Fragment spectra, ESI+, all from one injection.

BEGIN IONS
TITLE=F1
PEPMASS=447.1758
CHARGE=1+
401.1718 171 C21H25N2O6+ (loss of CH2O2)
391.1145 71 C18H19N2O8+ (loss of C4H8)
359.1607 398 C19H23N2O5+ (loss of C3H4O3)
332.1136 129 C17H18NO6+ (loss of C5H9NO2)
315.1557 104 C14H23N2O6+ (loss of C8H4O2)
304.1184 107 C16H18NO5+ (loss of C6H9NO3)
298.1286 83 C14H20NO6+ (loss of C8H7NO2)
297.1451 130 C14H21N2O5+ (loss of C8H6O3)
286.1079 131 C16H16NO4+ (loss of C6H11NO4)
282.0976 314 C13H16NO6+ (loss of C9H11NO2)
273.1350 167
270.1337 125 C13H20NO5+ (loss of C9H7NO3)
269.1499 80 C13H21N2O4+ (loss of C9H6O4)
263.1395 115 C14H19N2O3+ (loss of C8H8O5)
254.1026 999 C12H16NO5+ (loss of C10H11NO3)
245.1867 69
236.0920 86 C12H14NO4+
228.1234 355 C11H18NO4+
223.1080 85 C11H15N2O3+
212.0920 311 C10H14NO4+
205.0972 88 C11H13N2O2+
188.0708 277 C11H10NO2+
183.0766 130 C8H11N2O3+
182.1179 145 C10H16NO2+
166.0865 216 C9H12NO2+
140.0707 85 C7H10NO2+
120.0809 417
116.0708 294 C5H10NO2+
END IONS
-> C22H27N2O8+; most likely C22H26N2O8 as [M+H]+. No structure assigned. Confidence 0.82. RT = 211 s

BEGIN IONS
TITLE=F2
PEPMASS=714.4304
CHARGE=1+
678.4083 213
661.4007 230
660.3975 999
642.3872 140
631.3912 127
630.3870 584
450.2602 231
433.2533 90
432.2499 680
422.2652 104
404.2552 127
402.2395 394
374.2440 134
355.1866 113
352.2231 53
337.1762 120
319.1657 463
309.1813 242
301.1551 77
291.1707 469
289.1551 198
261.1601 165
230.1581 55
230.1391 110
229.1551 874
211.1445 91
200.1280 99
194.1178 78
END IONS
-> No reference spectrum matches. Candidate ion formulas, none certain: C37H61N3NaO9+, score 0.73. Top candidate: [M+Na]+ of C37H61N3O9. Under C37H61N3NaO9+: peaks explained: 422.2652 C22H36N3O5+, 374.2440 C21H32N3O3+, 355.1866 C17H27N2O6+, 352.2231 C18H30N3O4+, 337.1762 C17H25N2O5+, 319.1657 C17H23N2O4+, 309.1813 C16H25N2O4+, 301.1551 C17H21N2O3+, 291.1707 C16H23N2O3+, 289.1551 C16H21N2O3+, 261.1601 C15H21N2O2+, 230.1391 C11H20NO4+, 229.1551 C11H21N2O3+, 211.1445 C11H19N2O2+, 200.1280 C10H18NO3+, 194.1178 C11H16NO2+. Mass differences fit 2 H2O to 678.4083, 3 H2O to 660.3975. RT = 219 s

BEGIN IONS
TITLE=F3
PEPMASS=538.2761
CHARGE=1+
538.2743 999 precursor
502.2555 350 C26H36N3O7+ (loss of 2 H2O)
495.2724 193 C25H39N2O8+ (loss of HNCO)
454.2346 274 C25H32N3O5+ (loss of CH8O4)
425.1898 210
424.2444 164 C21H34N3O6+ (loss of C5H6O3)
418.2343 236 C22H32N3O5+ (loss of C4H8O4)
376.2234 332 C20H30N3O4+ (loss of C6H10O5)
351.1920 120 C18H27N2O5+ (loss of C8H13NO4)
343.1655 159 C19H23N2O4+ (loss of C7H17NO5)
311.1607 172 C15H23N2O5+
287.1393 203 C16H19N2O3+
279.1705 271 C15H23N2O3+
275.1760 131 C16H23N2O2+
269.1291 187 C16H17N2O2+
263.1393 150 C14H19N2O3+
259.1444 357 C15H19N2O2+
245.1289 284 C14H17N2O2+
238.1080 186 C12H16NO4+
228.1235 115 C11H18NO4+
217.1340 222 C13H17N2O+
213.1387 165 C14H17N2+
213.1237 391 C10H17N2O3+
212.0920 377 C10H14NO4+
136.0760 149
120.0809 363
116.0709 140 C5H10NO2+
112.0759 540 C6H10NO+
END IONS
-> C26H40N3O9+; most likely C26H39N3O9 as [M+H]+. No structure assigned. Likely class: Carboxylic acids and derivatives. A better scan would help confirm this. Confidence 0.90. RT = 217 s

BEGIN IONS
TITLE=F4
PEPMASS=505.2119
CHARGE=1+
461.2868 25
359.1597 24
325.1761 262 C16H25N2O5+ (loss of C8H8N2OS)
279.1342 104 C14H19N2O4+
278.1029 52 C14H16NO5+
264.1432 84
263.1394 999 C14H19N2O3+
261.1452 40 C11H21N2O5+
261.0968 31
254.1391 20
232.0972 37
229.1551 126 C11H21N2O3+
228.1233 49 C11H18NO4+
217.1337 27
215.0851 27
212.0921 87 C10H14NO4+
200.1286 26
182.1177 30
167.0818 61 C8H11N2O2+
166.0865 53 C9H12NO2+
136.0759 24
132.1020 23
129.1024 27
120.0810 116
116.0709 28
110.0715 30
102.0551 22
END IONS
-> C24H33N4O6S+; most likely C24H32N4O6S as [M+H]+. No structure assigned. Confidence 0.87. RT = 222 s.
Structure candidates for C24H32N4O6S [M+H]+, most likely first: CSCCC(NC(=O)C1CCC(=O)N1)C(=O)N1CCCC1C(=O)NC(Cc1ccccc1)C(=O)O (in silico): 0.10; other: 0.90

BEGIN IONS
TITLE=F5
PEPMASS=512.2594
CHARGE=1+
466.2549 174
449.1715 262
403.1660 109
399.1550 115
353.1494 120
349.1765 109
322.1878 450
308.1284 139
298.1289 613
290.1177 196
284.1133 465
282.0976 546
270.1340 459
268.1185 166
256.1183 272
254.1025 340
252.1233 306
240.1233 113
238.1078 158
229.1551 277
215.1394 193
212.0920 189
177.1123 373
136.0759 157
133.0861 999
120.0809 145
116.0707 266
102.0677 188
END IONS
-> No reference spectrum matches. Candidate ion formulas, none certain: C24H38N3O9+, score 0.31. Mass differences fit CH2O2 to 466.2549. By mass alone: 133.0861 C6H13O3+, 116.0707 C5H10NO2+. RT = 220 s

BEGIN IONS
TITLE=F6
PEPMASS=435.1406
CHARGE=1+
417.2023 100
389.1350 76 C19H21N2O7+ (loss of CH2O2)
261.0960 116
260.0922 999 C14H14NO4+ (loss of C6H9NO5)
257.1495 96
256.1544 116
243.1341 84
242.0818 160 C14H12NO3+ (loss of C6H11NO6)
232.0972 223 C13H14NO3+
231.1131 101 C13H15N2O2+
228.1236 75 C11H18NO4+
223.1083 105 C11H15N2O3+
216.1024 158 C13H14NO2+
214.0865 412 C13H12NO2+
198.0916 536 C13H12NO+
196.0757 102 C13H10NO+
190.0793 214
189.0760 327 C8H13O5+
183.1211 85
182.1177 104 C10H16NO2+
166.0864 77 C9H12NO2+
148.0607 323 C5H10NO4+
136.0759 157
132.1021 254 C6H14NO2+
130.0502 152 C5H8NO3+
120.0810 435
116.0707 86 C5H10NO2+
102.0551 244 C4H8NO2+
END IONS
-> Best ion formula, uncertain: C20H23N2O9+. Confidence 0.53. RT = 223 s

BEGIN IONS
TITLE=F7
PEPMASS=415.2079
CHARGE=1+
398.1720 315
369.2028 446 C18H29N2O6+ (loss of CH2O2)
325.1762 455 C16H25N2O5+ (loss of C3H6O3)
323.1970 188 C17H27N2O4+ (loss of C2H4O4)
298.1288 441 C14H20NO6+ (loss of C5H11NO2)
285.1448 257 C13H21N2O5+ (loss of C6H10O3)
284.1133 961 C13H18NO6+ (loss of C6H13NO2)
256.1546 194 C13H22NO4+ (loss of C6H9NO4)
256.1183 944 C12H18NO5+ (loss of C7H13NO3)
252.1234 375 C13H18NO4+ (loss of C6H13NO4)
243.1343 126 C11H19N2O4+ (loss of C8H12O4)
239.1393 263 C12H19N2O3+ (loss of C7H12O5)
238.1078 452 C12H16NO4+ (loss of C7H15NO4)
228.1234 999 C11H18NO4+ (loss of C8H13NO4)
212.0920 922 C10H14NO4+
211.1443 385 C11H19N2O2+
210.1127 167 C11H16NO3+
210.0764 172 C10H12NO4+
200.1281 112 C10H18NO3+
189.1236 108 C8H17N2O3+
187.0603 280 C8H11O5+
184.0970 517 C9H14NO3+
182.1178 803 C10H16NO2+
166.0866 120 C9H12NO2+
132.1022 144 C6H14NO2+
121.0842 123
120.0810 246
114.0551 159 C5H8NO2+
END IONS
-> C19H31N2O8+; most likely C19H30N2O8 as [M+H]+. No structure assigned. Likely class: Carboxylic acids and derivatives. Confidence 0.89. RT = 224 s

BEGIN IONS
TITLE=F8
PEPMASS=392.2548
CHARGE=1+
261.1601 161 C15H21N2O2+ (loss of C6H13NO2)
245.1863 115 C12H25N2O3+ (loss of C9H9NO)
234.1687 77
233.1652 999 C14H21N2O+ (loss of C7H13NO3)
132.1021 25
121.0842 30
120.0809 673
END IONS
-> [M+H]+ of C21H33N3O4; a weak lead is Phe-Leu-Leu, CC(C)CC(NC(=O)C(CC(C)C)NC(=O)C(N)Cc1ccccc1)C(=O)O or something close to it. Likely class: Polypeptides. Confidence 0.53. RT = 215 s.
Structure candidates for C21H33N3O4 [M+H]+, most likely first: Phe-Leu-Leu, CC(C)CC(NC(=O)C(CC(C)C)NC(=O)C(N)Cc1ccccc1)C(=O)O: 0.34; Phe-Leu-Ile, CCC(C)C(NC(=O)C(CC(C)C)NC(=O)C(N)Cc1ccccc1)C(=O)O: 0.14; Phe-Ile-Leu, CCC(C)C(NC(=O)C(N)Cc1ccccc1)C(=O)NC(CC(C)C)C(=O)O: 0.08; Phe-Ile-Ile, CCC(C)C(NC(=O)C(NC(=O)C(N)Cc1ccccc1)C(C)CC)C(=O)O: 0.05; other: 0.39

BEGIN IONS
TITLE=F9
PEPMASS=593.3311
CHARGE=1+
593.3303 21 precursor
366.1859 36
365.1826 296 C17H25N4O5+
347.1720 108 C17H23N4O4+
342.2396 52 C17H32N3O4+
325.1766 26
319.1767 21
314.1718 28
253.1019 60
252.0983 999 C11H14N3O4+
251.1507 34
243.1343 43 C11H19N2O4+
234.0877 123 C11H12N3O3+
229.1551 149 C11H21N2O3+
224.1035 126 C10H14N3O3+
129.1023 28
120.0809 49
110.0715 100 C5H8N3+
END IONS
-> Best ion formula, uncertain: C28H45N6O8+. A better scan would help confirm this. Confidence 0.66. RT = 213 s.
Structure candidates for C28H44N6O8 [M+H]+, most likely first: CC(C)CC(NC(=O)CNC(=O)C(CO)NC(=O)C(CC(C)C)NC(=O)CNC(=O)C(N)Cc1ccccc1)C(=O)O: 0.18; other: 0.82

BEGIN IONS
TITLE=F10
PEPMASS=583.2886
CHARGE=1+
583.2885 999 precursor
470.2600 77
469.2566 397 C24H33N6O4+ (loss of C5H6O3)
452.2302 67 C24H30N5O4+ (loss of C5H9NO3)
436.2198 180 C20H30N5O6+ (loss of C9H9NO)
418.2099 43 C20H28N5O5+ (loss of C9H11NO2)
401.1827 55 C20H25N4O5+ (loss of C9H14N2O2)
390.2141 27 C19H28N5O4+ (loss of C10H11NO3)
373.1883 26 C19H25N4O4+
339.1191 22
325.1764 24
322.1880 62 C15H24N5O3+
313.1550 159 C18H21N2O3+
305.1610 23
289.1513 35 C11H21N4O5+
271.1405 260 C11H19N4O4+
259.1559 24 C14H19N4O+
254.1139 69 C11H16N3O4+
236.1033 33 C11H14N3O3+
231.0980 37 C9H15N2O5+
229.1554 41 C11H21N2O3+
213.1234 27 C10H17N2O3+
212.0920 23 C10H14NO4+
211.1080 75 C10H15N2O3+
166.0867 32 C9H12NO2+
157.1089 33 C6H13N4O+
120.0810 180
112.0871 39 C5H10N3+
END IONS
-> C29H39N6O7+; most likely C29H38N6O7 as [M+H]+. No structure assigned. Confidence 0.90. RT = 215 s

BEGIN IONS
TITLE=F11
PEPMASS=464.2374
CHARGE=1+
464.2375 999 precursor
367.1841 45 C16H28N2NaO6+ (loss of C5H7NO)
365.1689 193 C16H26N2NaO6+ (loss of C5H9NO)
359.1606 39
351.2094 129
351.1534 100 C15H24N2NaO6+ (loss of C6H11NO)
351.1321 268
350.2057 978 C16H29N3NaO4+ (loss of C5H6O3)
333.1423 37
305.1475 39 C14H22N2NaO4+ (loss of C7H13NO3)
302.1005 167 C14H17NNaO5+ (loss of C7H18N2O2)
282.0979 57 C13H16NO6+ (loss of C8H19N2NaO)
263.1393 37
255.1707 149 C13H23N2O3+
254.1026 135 C12H16NO5+
253.1530 34
251.1372 112 C11H20N2NaO3+
237.1215 50 C10H18N2NaO3+
228.1232 41 C11H18NO4+
212.0921 59 C10H14NO4+
211.1808 72 C12H23N2O+
188.0689 43 C9H11NNaO2+
156.1024 70 C8H14NO2+
136.0758 35
132.1022 45 C6H14NO2+
129.1022 36
120.0809 129
110.0714 39
END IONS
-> C21H35N3NaO7+; most likely C21H35N3O7 as [M+Na]+. No structure assigned. A better scan would help confirm this. Confidence 0.88. RT = 213 s

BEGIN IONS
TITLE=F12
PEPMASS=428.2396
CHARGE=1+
387.2213 64
338.2443 59 C18H32N3O3+ (loss of C2H2O4)
313.6868 51
312.1642 100
311.1606 999 C15H23N2O5+ (loss of C5H11NO2)
296.1393 38
284.1129 34
283.1291 38
269.1136 100 C12H17N2O5+ (loss of C8H17NO2)
268.0819 50 C12H14NO6+ (loss of C8H20N2O)
265.1554 31
252.1234 21
240.1512 21
224.0924 28
216.1426 21
215.1394 301 C10H19N2O3+
214.1077 195 C10H16NO4+
212.0919 73 C10H14NO4+
184.0970 26
168.1021 120 C9H14NO2+
166.0867 45 C9H12NO2+
144.0809 46 C10H10N+
138.0915 26
136.0758 28
132.1020 39
120.0810 79
END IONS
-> C20H34N3O7+; most likely C20H33N3O7 as [M+H]+. No structure assigned. Confidence 0.86. RT = 217 s

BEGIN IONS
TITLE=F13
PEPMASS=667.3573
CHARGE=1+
411.2141 26
375.1919 76 C20H27N2O5+
357.1809 31
327.1709 24
319.1657 70 C17H23N2O4+
298.1289 63 C14H20NO6+
292.1741 24
291.1707 194 C16H23N2O3+
280.1187 38
262.1080 20
249.1603 57 C14H21N2O2+
230.1586 70
229.1551 999 C11H21N2O3+
227.1034 21
212.1286 23
178.0865 100 C10H12NO2+
136.0758 76
END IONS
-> Best ion formula, uncertain: C32H51N4O11+. Confidence 0.62. RT = 215 s

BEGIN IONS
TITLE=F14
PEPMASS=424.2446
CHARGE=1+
424.2458 138 precursor
407.2294 34
383.1822 53
360.1645 102
332.1140 56
327.1920 25
311.1606 108 C15H23N2O5+ (loss of C6H11NO)
304.1185 31
294.1462 52
286.1080 71
266.1501 26
265.1549 81 C14H21N2O3+ (loss of C7H13NO3)
262.1078 46 C14H16NO4+ (loss of C7H18N2O2)
234.1130 33
214.1075 130 C10H16NO4+
213.0958 122
212.0921 999 C10H14NO4+
211.1084 49 C10H15N2O3+
189.0764 27
186.1128 195 C9H16NO3+
185.1006 46
184.0970 157 C9H14NO3+
166.0865 132 C9H12NO2+
136.0760 25
132.1021 50 C6H14NO2+
120.0810 168
116.0708 30
110.0715 72 C5H8N3+
END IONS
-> Best ion formula, uncertain: C21H34N3O6+. Confidence 0.68. RT = 218 s

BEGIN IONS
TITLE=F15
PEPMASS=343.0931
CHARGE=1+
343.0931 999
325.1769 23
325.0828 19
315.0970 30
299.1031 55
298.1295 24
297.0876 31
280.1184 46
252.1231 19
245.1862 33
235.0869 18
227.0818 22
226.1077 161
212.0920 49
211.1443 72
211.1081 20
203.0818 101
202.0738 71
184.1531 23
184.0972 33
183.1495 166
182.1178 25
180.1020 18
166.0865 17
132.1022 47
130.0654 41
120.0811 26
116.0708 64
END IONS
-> Reads as metal adduct ion. Confidence 0.52. RT = 213 s

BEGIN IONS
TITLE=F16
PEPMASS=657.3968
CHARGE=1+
543.2423 23
459.2614 26
361.1956 124
360.1924 999 C19H26N3O4+
296.1974 21
264.1427 21
263.1394 292 C14H19N2O3+
229.1546 22
199.1444 87 C10H19N2O2+
197.1289 48 C10H17N2O2+
195.1130 32
169.1337 31
129.1024 23
120.0810 25
END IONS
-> Likely CC(C)C(N)C(=O)NC(C(=O)NC(C(=O)N1CCCC1C(=O)N1CCCC1C(=O)NC(Cc1ccccc1)C(=O)O)C(C)C)C(C)C or a close isomer (C34H52N6O7, [M+H]+). Likely class: Polypeptides. Confidence 0.72. RT = 220 s.
Structure candidates for C34H52N6O7 [M+H]+, most likely first: CC(C)C(N)C(=O)NC(C(=O)NC(C(=O)N1CCCC1C(=O)N1CCCC1C(=O)NC(Cc1ccccc1)C(=O)O)C(C)C)C(C)C: 0.72; other: 0.28

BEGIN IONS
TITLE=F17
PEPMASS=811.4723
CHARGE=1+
459.2608 21
452.2872 95
450.2718 27
424.2922 149
407.2657 70
379.2708 29
361.1954 108
360.1922 999
353.2188 185
325.2238 125 C16H29N4O3+
308.1971 41 C16H26N3O3+
263.1393 225 C14H19N2O3+
254.1502 82 C12H20N3O3+
226.1551 31
197.1286 56 C10H17N2O2+
195.1130 26
169.1338 53 C9H17N2O+
155.0816 32
END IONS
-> Best ion formula, uncertain: C41H63N8O9+. Confidence 0.76. RT = 224 s

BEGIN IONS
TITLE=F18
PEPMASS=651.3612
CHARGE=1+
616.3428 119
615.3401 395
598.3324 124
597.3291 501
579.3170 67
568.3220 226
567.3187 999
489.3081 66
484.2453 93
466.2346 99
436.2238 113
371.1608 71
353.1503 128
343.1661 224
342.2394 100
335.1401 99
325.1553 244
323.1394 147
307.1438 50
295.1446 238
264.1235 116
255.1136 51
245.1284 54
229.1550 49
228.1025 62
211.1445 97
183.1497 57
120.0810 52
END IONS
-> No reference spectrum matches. No confident formula. Mass differences fit 2 H2O to 615.3401, 3 H2O to 597.3291. RT = 216 s

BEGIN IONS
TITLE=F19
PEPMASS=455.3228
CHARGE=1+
455.3224 182 precursor
415.1178 78
343.2421 57
343.1563 106
342.2394 502 C17H32N3O4+ (loss of C6H11NO)
342.1530 999
337.1075 52
325.1765 58 C16H25N2O5+ (loss of C7H18N2)
324.2289 176 C17H30N3O3+ (loss of C6H13NO2)
324.1428 74
311.1619 83
310.1483 52
309.1454 64
296.1474 59
245.1863 230 C12H25N2O3+
242.1395 55 C12H20NO4+
229.1551 118 C11H21N2O3+
226.0712 57 C10H12NO5+
212.1478 83
212.0921 189 C10H14NO4+
211.1445 930 C11H19N2O2+
211.0798 66
210.0766 135 C10H12NO4+
190.0792 80
189.0761 132 C8H13O5+
183.1496 545 C10H19N2O+
136.0759 90
120.0811 91
END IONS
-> C23H43N4O5+; most likely C23H42N4O5 as [M+H]+. No structure assigned. Confidence 0.99. RT = 217 s

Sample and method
Species: Rhizobacter sp. OV335
Mass spectrometer: Q Exactive
Preparation in this study: Culture supernatant dried, extracted with methanol:water 1:1; reverse phase C18 LC-MS/MS on Q Exactive, positive electrospray ionization.
Medium: R2A
Method: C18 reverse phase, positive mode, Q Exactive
Extract: methanol-water (1:1)
Material: culture supernatant
Strain: Rhizobacter sp. OV335
Title: Populus trees 153 microbial isolates
